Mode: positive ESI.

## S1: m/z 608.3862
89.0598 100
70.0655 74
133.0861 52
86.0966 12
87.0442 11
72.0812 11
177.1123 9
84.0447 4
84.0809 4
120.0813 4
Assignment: Ion formula probably C26H58NO14+. Eluted at 3.1 min.
Fragment ions: m/z 177.1123 C8H17O4+; m/z 133.0861 C6H13O3+; m/z 89.0598 C4H9O2+; m/z 87.0442 C4H7O2+

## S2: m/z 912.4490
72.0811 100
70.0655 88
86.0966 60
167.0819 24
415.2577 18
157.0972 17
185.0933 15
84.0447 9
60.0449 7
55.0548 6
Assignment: Fragments with one fitting formula: 167.0819 C8H11N2O2+, 157.0972 C7H13N2O2+, 86.0966 C5H12N+, 84.0447 C4H6NO+, 72.0811 C4H10N+, 70.0655 C4H8N+, 60.0449 C2H6NO+, 55.0548 C4H7+. Possible markers: 86.0966 (leucine or isoleucine immonium), 70.0655 (proline immonium). No confident formula. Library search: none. Eluted at 3.1 min.

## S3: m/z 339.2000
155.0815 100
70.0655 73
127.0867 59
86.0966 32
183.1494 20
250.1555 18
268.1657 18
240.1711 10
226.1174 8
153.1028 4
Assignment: Fragments with one fitting formula: 155.0815 C7H11N2O2+, 127.0867 C6H11N2O+, 86.0966 C5H12N+, 70.0655 C4H8N+. Possible markers: 86.0966 (leucine or isoleucine immonium), 70.0655 (proline immonium). No confident formula. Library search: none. Eluted at 3.3 min.

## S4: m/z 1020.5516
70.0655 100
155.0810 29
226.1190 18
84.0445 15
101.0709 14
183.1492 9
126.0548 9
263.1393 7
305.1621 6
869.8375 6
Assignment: Fragments with one fitting formula: 101.0709 C4H9N2O+, 84.0445 C4H6NO+, 70.0655 C4H8N+. Possible markers: 84.0445 (glutamate or glutamine fragment), 70.0655 (proline immonium). No confident formula. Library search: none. Eluted at 3.4 min.

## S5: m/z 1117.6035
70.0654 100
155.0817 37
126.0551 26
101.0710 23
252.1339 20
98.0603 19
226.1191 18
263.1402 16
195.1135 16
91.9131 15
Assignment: Ion formula probably C55H81N12O13+. Another ion of the same compound would help confirm this. Eluted at 3.5 min.
Fragment ions: m/z 263.1402 C14H19N2O3+; m/z 252.1339 C12H18N3O3+; m/z 226.1191 C10H16N3O3+; m/z 195.1135 C10H15N2O2+; m/z 155.0817 C7H11N2O2+; m/z 126.0551 C6H8NO2+; m/z 101.0710 C4H9N2O+; m/z 98.0603 C5H8NO+; m/z 70.0654 C4H8N+

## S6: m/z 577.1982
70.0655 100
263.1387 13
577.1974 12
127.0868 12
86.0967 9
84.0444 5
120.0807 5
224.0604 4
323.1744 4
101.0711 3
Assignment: Fragments with one fitting formula: 127.0868 C6H11N2O+, 120.0807 C8H10N+, 86.0967 C5H12N+, 84.0444 C4H6NO+, 70.0655 C4H8N+. Possible markers: 70.0655 (proline immonium). Candidate ion formulas, none certain: C22H33N4O14+ (96% of fragment height). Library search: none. Eluted at 3.5 min.

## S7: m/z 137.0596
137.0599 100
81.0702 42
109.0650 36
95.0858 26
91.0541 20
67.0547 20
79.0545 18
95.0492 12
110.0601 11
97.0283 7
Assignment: Ion C8H9O2+, likely [M+H]+ of C8H8O2; structure open. Eluted at 5.3 min.
Fragment ions: m/z 137.0599 C8H9O2+ (precursor); m/z 109.0650 C7H9O+ (loss of CO); m/z 97.0283 C5H5O2+ (loss of C3H4); m/z 95.0492 C6H7O+ (loss of C2H2O); m/z 91.0541 C7H7+ (loss of CH2O2); m/z 81.0702 C6H9+ (loss of C2O2); m/z 79.0545 C6H7+ (loss of C2H2O2); m/z 67.0547 C5H7+ (loss of C3H2O2)

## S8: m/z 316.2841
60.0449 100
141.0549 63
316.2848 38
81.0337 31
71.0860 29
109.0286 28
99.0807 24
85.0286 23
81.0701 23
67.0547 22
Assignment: Ion C18H38NO3+, likely [M+H]+ of C18H37NO3; structure open. Eluted at 5.5 min.
Fragment ions: m/z 316.2848 C18H38NO3+ (precursor); m/z 99.0807 C6H11O+; m/z 85.0286 C4H5O2+; m/z 81.0701 C6H9+; m/z 81.0337 C5H5O+; m/z 71.0860 C5H11+; m/z 67.0547 C5H7+; m/z 60.0449 C2H6NO+

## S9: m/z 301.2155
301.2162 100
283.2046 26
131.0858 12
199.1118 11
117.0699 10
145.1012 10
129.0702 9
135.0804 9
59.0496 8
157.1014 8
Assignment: Composition C20H29O2+; not identified further. Likely class: Fatty Acyls. Eluted at 6.0 min.
Fragment ions: m/z 301.2162 C20H29O2+ (precursor); m/z 199.1118 C14H15O+ (loss of C6H14O); m/z 157.1014 C12H13+ (loss of C8H16O2); m/z 145.1012 C11H13+ (loss of C9H16O2); m/z 135.0804 C9H11O+ (loss of C11H18O); m/z 131.0858 C10H11+ (loss of C10H18O2); m/z 129.0702 C10H9+ (loss of C10H20O2); m/z 117.0699 C9H9+ (loss of C11H20O2); m/z 59.0496 C3H7O+

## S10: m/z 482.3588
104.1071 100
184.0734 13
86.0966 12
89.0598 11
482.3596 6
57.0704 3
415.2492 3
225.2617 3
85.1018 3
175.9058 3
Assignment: Probably LPC O-16:0, C24H52NO6P, as [M+H]+. Eluted at 6.4 min.
Fragment ions: m/z 482.3596 C24H53NO6P+ (precursor); m/z 184.0734 C5H15NO4P+; m/z 104.1071 C5H14NO+; m/z 86.0966 C5H12N+

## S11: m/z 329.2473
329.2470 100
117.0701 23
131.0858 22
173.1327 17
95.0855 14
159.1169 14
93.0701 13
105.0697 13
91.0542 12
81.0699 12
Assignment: Probably FA 22:5;O, C22H34O3, as [M+H-H2O]+. Eluted at 6.6 min.
Fragment ions: m/z 329.2470 C22H33O2+ (precursor); m/z 173.1327 C13H17+ (loss of C9H16O2); m/z 159.1169 C12H15+ (loss of C10H18O2); m/z 131.0858 C10H11+ (loss of C12H22O2); m/z 117.0701 C9H9+; m/z 105.0697 C8H9+; m/z 95.0855 C7H11+; m/z 93.0701 C7H9+; m/z 91.0542 C7H7+; m/z 81.0699 C6H9+

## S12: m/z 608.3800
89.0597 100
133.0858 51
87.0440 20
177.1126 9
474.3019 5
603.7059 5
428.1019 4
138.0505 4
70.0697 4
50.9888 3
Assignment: Candidate ion formulas, none certain: C33H54NO9+ (73% of fragment height). If C33H54NO9+: assigned ions: 474.3019 C31H40NO3+, 87.0440 C4H7O2+. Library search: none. Eluted at 7.1 min.

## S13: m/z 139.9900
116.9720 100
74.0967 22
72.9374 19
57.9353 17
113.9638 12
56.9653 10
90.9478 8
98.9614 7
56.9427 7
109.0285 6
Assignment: No confident formula. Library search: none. Eluted at 7.1 min.

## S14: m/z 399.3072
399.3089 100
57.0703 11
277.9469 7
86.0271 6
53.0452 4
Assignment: Composition C21H44NaO5+; not identified further. Another ion of the same compound would help confirm this. Eluted at 7.6 min.

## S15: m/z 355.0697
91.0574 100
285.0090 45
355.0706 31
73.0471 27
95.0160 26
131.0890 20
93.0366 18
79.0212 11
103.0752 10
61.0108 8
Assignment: Likely siloxane background ion. A better scan would help confirm this. Eluted at 7.6 min.

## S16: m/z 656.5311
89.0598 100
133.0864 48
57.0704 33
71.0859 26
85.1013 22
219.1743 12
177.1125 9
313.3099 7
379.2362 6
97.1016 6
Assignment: Likely CCCCCCCCCCCCCCCCOCCOCCOCCOCCOCCOCCOCCOCCOCCO or a close isomer (C34H70O10, [M+NH4]+). Likely class: Organooxygen compounds. Eluted at 8.5 min.
Fragment ions: m/z 313.3099 C20H41O2+; m/z 219.1743 C15H23O+; m/z 97.1016 C7H13+; m/z 85.1013 C6H13+; m/z 71.0859 C5H11+; m/z 57.0704 C4H9+
Possible structures for C34H70O10 [M+NH4]+ (probability): CCCCCCCCCCCCCCCCOCCOCCOCCOCCOCCOCCOCCOCCOCCO 0.70; not listed 0.30

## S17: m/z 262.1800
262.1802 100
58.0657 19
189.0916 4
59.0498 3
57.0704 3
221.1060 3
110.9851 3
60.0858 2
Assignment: Ion formula probably C16H24NO2+. Eluted at 11.8 min.
Fragment ions: m/z 262.1802 C16H24NO2+ (precursor); m/z 189.0916 C12H13O2+ (loss of C4H11N); m/z 59.0498 C3H7O+; m/z 58.0657 C3H8N+; m/z 57.0704 C4H9+

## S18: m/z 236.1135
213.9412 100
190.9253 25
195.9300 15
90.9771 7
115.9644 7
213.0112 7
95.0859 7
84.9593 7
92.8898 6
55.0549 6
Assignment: Ion formula probably C9H18NO6+. Another ion of the same compound would help confirm this. Much of the strong signal is not assigned to this ion. Eluted at 11.9 min.

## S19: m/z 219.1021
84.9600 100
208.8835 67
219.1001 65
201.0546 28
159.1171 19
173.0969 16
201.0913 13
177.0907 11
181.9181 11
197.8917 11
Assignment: Neutral losses: H2O to 201.0913, C2H2O to 177.0907, CH2O2 to 173.0969. Fragments with one fitting formula: 159.1171 C12H15+. No confident formula. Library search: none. Eluted at 12.3 min.

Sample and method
Source: Homo sapiens
Instrument: Q Exactive
Study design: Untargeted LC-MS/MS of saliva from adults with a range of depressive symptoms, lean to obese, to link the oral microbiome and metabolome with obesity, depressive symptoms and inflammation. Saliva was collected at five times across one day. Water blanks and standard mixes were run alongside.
Run details: time: 12:00 h; material: saliva; extract: 80% methanol
Study: SEED - Saliva Dataset
